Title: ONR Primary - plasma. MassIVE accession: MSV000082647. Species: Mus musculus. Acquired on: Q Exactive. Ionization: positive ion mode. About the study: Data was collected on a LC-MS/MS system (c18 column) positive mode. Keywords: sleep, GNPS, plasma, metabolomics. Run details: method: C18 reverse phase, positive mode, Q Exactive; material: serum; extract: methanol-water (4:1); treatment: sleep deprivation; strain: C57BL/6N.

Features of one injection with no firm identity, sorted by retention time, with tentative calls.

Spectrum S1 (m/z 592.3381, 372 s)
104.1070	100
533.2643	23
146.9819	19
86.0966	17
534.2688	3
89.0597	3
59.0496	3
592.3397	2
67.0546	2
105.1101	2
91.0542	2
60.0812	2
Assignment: Tentatively the lipid LPC 22:5 (C30H52NO7P, [M+Na]+).
Peak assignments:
- 592.3397 = precursor
- 533.2643 = C27H43NaO7P+
- 146.9819 = C2H5NaO4P+
- 104.1070 = C5H14NO+
- 86.0966 = C5H12N+

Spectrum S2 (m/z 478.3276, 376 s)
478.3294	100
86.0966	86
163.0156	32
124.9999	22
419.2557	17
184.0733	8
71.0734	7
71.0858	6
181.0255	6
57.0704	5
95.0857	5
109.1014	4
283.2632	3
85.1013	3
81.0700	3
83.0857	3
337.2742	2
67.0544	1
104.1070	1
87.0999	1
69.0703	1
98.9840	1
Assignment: Probably LPC 16:0, C24H50NO7P, as [M+H-H2O]+.
Peak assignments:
- 478.3294 = precursor
- 419.2557 = C21H40O6P+
- 184.0733 = C5H15NO4P+
- 181.0255 = C5H10O5P+
- 163.0156 = C5H8O4P+
- 124.9999 = C2H6O4P+
- 109.1014 = C8H13+
- 95.0857 = C7H11+
- 86.0966 = C5H12N+
- 71.0858 = C5H11+
- 57.0704 = C4H9+

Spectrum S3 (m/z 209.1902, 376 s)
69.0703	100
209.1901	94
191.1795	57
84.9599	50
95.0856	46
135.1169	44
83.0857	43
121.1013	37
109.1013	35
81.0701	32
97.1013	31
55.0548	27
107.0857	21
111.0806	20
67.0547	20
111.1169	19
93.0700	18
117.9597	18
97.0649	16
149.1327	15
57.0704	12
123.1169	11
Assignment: Ion C14H25O+, likely [M+H-H2O]+ of C14H26O2; structure open. Likely class: Fatty Acyls.
Peak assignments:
- 209.1901 = precursor
- 191.1795 = C14H23+
- 149.1327 = C11H17+
- 135.1169 = C10H15+
- 123.1169 = C9H15+
- 121.1013 = C9H13+
- 111.1169 = C8H15+
- 111.0806 = C7H11O+
- 109.1013 = C8H13+
- 107.0857 = C8H11+
- 97.1013 = C7H13+
- 97.0649 = C6H9O+
- 95.0856 = C7H11+
- 93.0700 = C7H9+
- 83.0857 = C6H11+
- 81.0701 = C6H9+
- 69.0703 = C5H9+
- 67.0547 = C5H7+
- 57.0704 = C4H9+
- 55.0548 = C4H7+

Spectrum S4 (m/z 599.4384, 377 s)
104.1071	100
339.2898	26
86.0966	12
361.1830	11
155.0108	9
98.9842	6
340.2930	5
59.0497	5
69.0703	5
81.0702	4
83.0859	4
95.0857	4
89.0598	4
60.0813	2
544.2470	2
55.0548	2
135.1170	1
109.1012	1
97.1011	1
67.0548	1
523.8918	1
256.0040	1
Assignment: Tentatively the lipid LPC 21:0;O (C29H60NO8P, [M+NH4]+).
Peak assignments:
- 155.0108 = C3H8O5P+
- 104.1071 = C5H14NO+
- 98.9842 = H4O4P+
- 95.0857 = C7H11+
- 86.0966 = C5H12N+
- 83.0859 = C6H11+
- 81.0702 = C6H9+
- 69.0703 = C5H9+
- 59.0497 = C3H7O+

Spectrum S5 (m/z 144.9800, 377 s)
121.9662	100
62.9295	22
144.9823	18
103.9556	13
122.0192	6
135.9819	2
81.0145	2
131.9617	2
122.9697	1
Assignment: Reads as inorganic or metal-containing ion. A better scan would help confirm this.

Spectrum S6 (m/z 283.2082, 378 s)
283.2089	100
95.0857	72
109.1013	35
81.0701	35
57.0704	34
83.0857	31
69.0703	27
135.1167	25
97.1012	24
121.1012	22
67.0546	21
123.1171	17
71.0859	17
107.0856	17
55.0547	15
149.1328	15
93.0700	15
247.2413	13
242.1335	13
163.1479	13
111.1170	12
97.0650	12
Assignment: Tentative composition C17H31OS+.
Peak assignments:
- 283.2089 = precursor
- 163.1479 = C12H19+
- 149.1328 = C11H17+
- 135.1167 = C10H15+
- 123.1171 = C9H15+
- 121.1012 = C9H13+
- 111.1170 = C8H15+
- 109.1013 = C8H13+
- 107.0856 = C8H11+
- 97.1012 = C7H13+
- 97.0650 = C6H9O+
- 95.0857 = C7H11+
- 93.0700 = C7H9+
- 83.0857 = C6H11+
- 81.0701 = C6H9+
- 71.0859 = C5H11+
- 69.0703 = C5H9+
- 67.0546 = C5H7+
- 57.0704 = C4H9+
- 55.0547 = C4H7+

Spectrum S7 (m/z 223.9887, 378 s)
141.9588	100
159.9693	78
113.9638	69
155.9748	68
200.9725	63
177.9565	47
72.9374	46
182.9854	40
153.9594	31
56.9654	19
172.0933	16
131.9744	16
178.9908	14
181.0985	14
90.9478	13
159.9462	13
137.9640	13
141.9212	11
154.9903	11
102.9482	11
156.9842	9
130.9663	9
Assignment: Reads as inorganic or metal-containing ion.

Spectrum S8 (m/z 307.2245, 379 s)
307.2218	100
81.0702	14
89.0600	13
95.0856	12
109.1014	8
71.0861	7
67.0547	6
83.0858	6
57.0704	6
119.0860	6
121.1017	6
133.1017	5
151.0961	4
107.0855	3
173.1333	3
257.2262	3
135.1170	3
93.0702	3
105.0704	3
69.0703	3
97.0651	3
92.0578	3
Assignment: By mass alone: 109.1014 C8H13+, 107.0855 C8H11+, 105.0704 C8H9+, 97.0651 C6H9O+, 95.0856 C7H11+, 93.0702 C7H9+, 89.0600 C4H9O2+, 83.0858 C6H11+, 81.0702 C6H9+, 71.0861 C5H11+, 69.0703 C5H9+, 67.0547 C5H7+, 57.0704 C4H9+. Often a marker: 89.0600 (polyethylene glycol unit); isomers are possible.

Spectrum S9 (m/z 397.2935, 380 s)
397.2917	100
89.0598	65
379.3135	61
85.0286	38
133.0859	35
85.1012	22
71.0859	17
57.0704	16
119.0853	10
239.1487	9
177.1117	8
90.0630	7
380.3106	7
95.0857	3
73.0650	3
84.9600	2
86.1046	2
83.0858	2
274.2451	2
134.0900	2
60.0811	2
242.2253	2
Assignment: By mass alone: 133.0859 C6H13O3+, 119.0853 C9H11+, 95.0857 C7H11+, 89.0598 C4H9O2+, 85.1012 C6H13+, 85.0286 C4H5O2+, 71.0859 C5H11+, 57.0704 C4H9+. Often a marker: 133.0859 (polyethylene glycol unit), 89.0598 (polyethylene glycol unit), 85.0286 (the acylcarnitine marker); isomers are possible.

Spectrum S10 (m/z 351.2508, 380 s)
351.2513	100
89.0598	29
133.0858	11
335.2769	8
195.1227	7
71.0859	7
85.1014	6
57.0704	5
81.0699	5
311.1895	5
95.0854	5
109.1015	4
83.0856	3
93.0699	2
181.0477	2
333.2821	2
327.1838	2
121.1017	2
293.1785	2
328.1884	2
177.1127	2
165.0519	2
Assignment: Ion C19H36NaO4+, likely [M+Na]+ of C19H36O4; structure open.
Peak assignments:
- 351.2513 = precursor
- 181.0477 = C7H10NaO4+
- 165.0519 = C7H10NaO3+
- 121.1017 = C9H13+
- 109.1015 = C8H13+
- 95.0854 = C7H11+
- 93.0699 = C7H9+
- 85.1014 = C6H13+
- 83.0856 = C6H11+
- 81.0699 = C6H9+
- 71.0859 = C5H11+
- 57.0704 = C4H9+

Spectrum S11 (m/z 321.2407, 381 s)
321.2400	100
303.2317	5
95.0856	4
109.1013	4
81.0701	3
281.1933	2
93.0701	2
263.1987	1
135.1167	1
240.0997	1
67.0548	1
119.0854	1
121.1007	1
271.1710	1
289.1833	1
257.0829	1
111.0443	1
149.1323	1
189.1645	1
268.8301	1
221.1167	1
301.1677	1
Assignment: Tentative composition C18H34NaO3+. A better scan would help confirm this.
Peak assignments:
- 321.2400 = precursor
- 263.1987 = C15H28NaO2+
- 149.1323 = C11H17+
- 135.1167 = C10H15+
- 121.1007 = C9H13+
- 119.0854 = C9H11+
- 111.0443 = C6H7O2+
- 109.1013 = C8H13+
- 95.0856 = C7H11+
- 93.0701 = C7H9+
- 81.0701 = C6H9+
- 67.0548 = C5H7+

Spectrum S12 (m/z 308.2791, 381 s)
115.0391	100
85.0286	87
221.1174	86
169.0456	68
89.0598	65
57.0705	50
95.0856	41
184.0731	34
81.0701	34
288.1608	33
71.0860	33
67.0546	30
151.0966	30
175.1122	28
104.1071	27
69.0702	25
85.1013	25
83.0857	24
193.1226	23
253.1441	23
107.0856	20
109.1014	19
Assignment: By mass alone: 151.0966 C6H15O4+, 107.0856 C8H11+, 104.1071 C5H14NO+, 95.0856 C7H11+, 89.0598 C4H9O2+, 85.1013 C6H13+, 85.0286 C4H5O2+, 83.0857 C6H11+, 81.0701 C6H9+, 71.0860 C5H11+, 69.0702 C5H9+, 67.0546 C5H7+, 57.0705 C4H9+. Often a marker: 104.1071 (choline), 89.0598 (polyethylene glycol unit); isomers are possible.

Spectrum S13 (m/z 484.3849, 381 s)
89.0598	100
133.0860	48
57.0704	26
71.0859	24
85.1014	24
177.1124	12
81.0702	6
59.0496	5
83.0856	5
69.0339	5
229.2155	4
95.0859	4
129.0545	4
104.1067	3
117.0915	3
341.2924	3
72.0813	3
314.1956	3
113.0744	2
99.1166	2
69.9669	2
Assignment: Tentatively CCCCCCCCCCOCCOCCOCCOCCOCCOCCOCCO or a related isomer (C24H50O8, [M+NH4]+). Likely class: Organooxygen compounds.
Peak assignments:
- 177.1124 = C8H17O4+
- 133.0860 = C6H13O3+
- 89.0598 = C4H9O2+
- 85.1014 = C6H13+
- 83.0856 = C6H11+
- 81.0702 = C6H9+
- 71.0859 = C5H11+
- 69.0339 = C4H5O+
- 59.0496 = C3H7O+
- 57.0704 = C4H9+
Candidates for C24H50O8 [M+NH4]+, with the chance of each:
- CCCCCCCCCCOCCOCCOCCOCCOCCOCCOCCO, p=0.65
- none of these, p=0.35

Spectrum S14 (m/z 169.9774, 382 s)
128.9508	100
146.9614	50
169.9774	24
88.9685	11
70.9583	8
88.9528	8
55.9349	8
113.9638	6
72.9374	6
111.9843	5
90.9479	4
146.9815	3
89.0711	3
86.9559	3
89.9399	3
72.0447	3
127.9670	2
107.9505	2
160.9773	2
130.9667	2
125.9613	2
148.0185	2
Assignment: Reads as inorganic or metal-containing ion.

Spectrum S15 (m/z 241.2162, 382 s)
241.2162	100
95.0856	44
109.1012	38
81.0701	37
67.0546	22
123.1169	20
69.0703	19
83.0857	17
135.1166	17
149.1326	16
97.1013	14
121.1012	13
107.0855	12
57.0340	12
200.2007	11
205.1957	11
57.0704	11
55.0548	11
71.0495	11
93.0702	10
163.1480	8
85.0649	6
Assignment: Ion C15H29O2+, likely [M+H]+ of C15H28O2; structure open.
Peak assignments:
- 241.2162 = precursor
- 205.1957 = C15H25+
- 163.1480 = C12H19+
- 123.1169 = C9H15+
- 121.1012 = C9H13+
- 109.1012 = C8H13+
- 107.0855 = C8H11+
- 97.1013 = C7H13+
- 95.0856 = C7H11+
- 93.0702 = C7H9+
- 85.0649 = C5H9O+
- 83.0857 = C6H11+
- 81.0701 = C6H9+
- 71.0495 = C4H7O+
- 69.0703 = C5H9+
- 67.0546 = C5H7+
- 57.0704 = C4H9+
- 57.0340 = C3H5O+
- 55.0548 = C4H7+

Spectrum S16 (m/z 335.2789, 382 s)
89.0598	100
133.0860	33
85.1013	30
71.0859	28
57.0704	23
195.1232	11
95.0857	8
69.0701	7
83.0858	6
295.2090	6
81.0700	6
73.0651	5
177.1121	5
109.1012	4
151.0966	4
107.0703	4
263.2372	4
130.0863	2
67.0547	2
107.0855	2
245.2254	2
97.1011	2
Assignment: Tentatively 2-[2-[2-(2-decoxyethoxy)ethoxy]ethoxy]ethanol, CCCCCCCCCCOCCOCCOCCOCCO or a related isomer (C18H38O5, [M+H]+). Likely class: Organooxygen compounds.
Peak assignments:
- 195.1232 = C8H19O5+
- 109.1012 = C8H13+
- 95.0857 = C7H11+
- 85.1013 = C6H13+
- 83.0858 = C6H11+
- 81.0700 = C6H9+
- 73.0651 = C4H9O+
- 71.0859 = C5H11+
- 69.0701 = C5H9+
- 57.0704 = C4H9+
Candidates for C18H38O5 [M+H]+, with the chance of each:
- 2-[2-[2-(2-decoxyethoxy)ethoxy]ethoxy]ethanol, CCCCCCCCCCOCCOCCOCCOCCO, p=0.68
- none of these, p=0.32

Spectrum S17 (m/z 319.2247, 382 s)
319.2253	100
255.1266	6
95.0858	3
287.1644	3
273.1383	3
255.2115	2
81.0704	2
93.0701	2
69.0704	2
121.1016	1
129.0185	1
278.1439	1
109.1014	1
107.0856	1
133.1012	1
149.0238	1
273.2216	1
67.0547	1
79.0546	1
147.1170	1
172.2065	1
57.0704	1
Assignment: The ion is C18H32NaO3+. Another ion of the same compound would help confirm this.

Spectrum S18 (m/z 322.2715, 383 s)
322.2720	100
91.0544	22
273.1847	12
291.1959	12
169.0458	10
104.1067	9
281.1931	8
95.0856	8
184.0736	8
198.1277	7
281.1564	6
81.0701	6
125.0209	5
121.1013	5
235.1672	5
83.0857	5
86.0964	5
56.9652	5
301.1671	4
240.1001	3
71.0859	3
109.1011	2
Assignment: By mass alone: 121.1013 C9H13+, 109.1011 C8H13+, 104.1067 C5H14NO+, 95.0856 C7H11+, 91.0544 C7H7+, 86.0964 C5H12N+, 83.0857 C6H11+, 81.0701 C6H9+, 71.0859 C5H11+. Often a marker: 104.1067 (choline), 91.0544 (benzyl or tropylium); isomers are possible.

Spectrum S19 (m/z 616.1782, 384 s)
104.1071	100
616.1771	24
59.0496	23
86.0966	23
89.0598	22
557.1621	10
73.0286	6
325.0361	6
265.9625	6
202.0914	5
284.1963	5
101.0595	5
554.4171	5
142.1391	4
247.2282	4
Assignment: By mass alone: 104.1071 C5H14NO+, 89.0598 C4H9O2+, 86.0966 C5H12N+, 73.0286 C3H5O2+, 59.0496 C3H7O+. Often a marker: 104.1071 (choline), 89.0598 (polyethylene glycol unit), 86.0966 (leucine or isoleucine immonium); isomers are possible.

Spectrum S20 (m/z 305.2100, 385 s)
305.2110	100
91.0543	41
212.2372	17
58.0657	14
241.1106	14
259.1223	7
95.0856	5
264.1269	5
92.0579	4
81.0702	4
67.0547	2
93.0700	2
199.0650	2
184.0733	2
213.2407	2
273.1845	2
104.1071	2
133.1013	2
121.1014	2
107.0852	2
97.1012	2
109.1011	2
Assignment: By mass alone: 95.0856 C7H11+, 93.0700 C7H9+, 91.0543 C7H7+, 81.0702 C6H9+, 67.0547 C5H7+, 58.0657 C3H8N+. Often a marker: 91.0543 (benzyl or tropylium); isomers are possible.

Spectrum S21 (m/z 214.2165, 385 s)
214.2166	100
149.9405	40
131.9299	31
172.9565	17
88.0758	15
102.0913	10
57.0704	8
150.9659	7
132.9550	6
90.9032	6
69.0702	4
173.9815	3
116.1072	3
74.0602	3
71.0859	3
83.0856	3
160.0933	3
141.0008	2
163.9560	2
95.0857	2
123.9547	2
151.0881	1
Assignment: Ion C13H28NO+, likely [M+H]+ of C13H27NO; structure open.

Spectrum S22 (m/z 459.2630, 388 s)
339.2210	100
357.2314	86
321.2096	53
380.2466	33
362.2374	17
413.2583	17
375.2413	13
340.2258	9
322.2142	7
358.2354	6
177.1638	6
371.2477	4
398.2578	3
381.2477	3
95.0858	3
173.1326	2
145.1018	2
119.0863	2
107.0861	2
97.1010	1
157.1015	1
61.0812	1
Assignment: Tentative formulas, best first: C21H39N4O5S+ (score 0.15, explains 93%). Precursor loses CH2O2 to 413.2583.
